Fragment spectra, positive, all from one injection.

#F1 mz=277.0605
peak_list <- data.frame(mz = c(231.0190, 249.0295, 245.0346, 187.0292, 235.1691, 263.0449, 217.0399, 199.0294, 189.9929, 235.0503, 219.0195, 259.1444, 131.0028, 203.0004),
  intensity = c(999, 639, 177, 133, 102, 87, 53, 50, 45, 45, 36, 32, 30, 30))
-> Reads as iron adduct ion (FeC9H19NO5+). RT 10.0 min.

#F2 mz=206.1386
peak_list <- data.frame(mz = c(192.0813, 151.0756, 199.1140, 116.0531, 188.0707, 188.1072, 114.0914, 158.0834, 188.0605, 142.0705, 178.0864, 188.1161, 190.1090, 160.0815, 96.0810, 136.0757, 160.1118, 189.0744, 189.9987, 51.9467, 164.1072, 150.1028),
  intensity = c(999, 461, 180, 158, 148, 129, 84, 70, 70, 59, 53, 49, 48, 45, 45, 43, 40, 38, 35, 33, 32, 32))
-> Tentative composition C9H20NO4+. RT 10.0 min.

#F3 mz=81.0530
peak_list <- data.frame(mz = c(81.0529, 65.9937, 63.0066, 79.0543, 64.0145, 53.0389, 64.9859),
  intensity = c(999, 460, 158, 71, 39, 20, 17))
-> Tentative composition C5H6N+. What was isolated is the M+1 isotope of that ion. RT 10.0 min.

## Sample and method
Acquired on: Q Exactive HF
Preparation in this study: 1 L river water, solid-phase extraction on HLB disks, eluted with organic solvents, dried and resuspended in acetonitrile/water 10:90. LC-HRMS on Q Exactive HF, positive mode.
Material: river surface water
Method: LC-HRMS Q Exactive HF, positive mode
Setting: river, Luxembourg monitoring
Extract: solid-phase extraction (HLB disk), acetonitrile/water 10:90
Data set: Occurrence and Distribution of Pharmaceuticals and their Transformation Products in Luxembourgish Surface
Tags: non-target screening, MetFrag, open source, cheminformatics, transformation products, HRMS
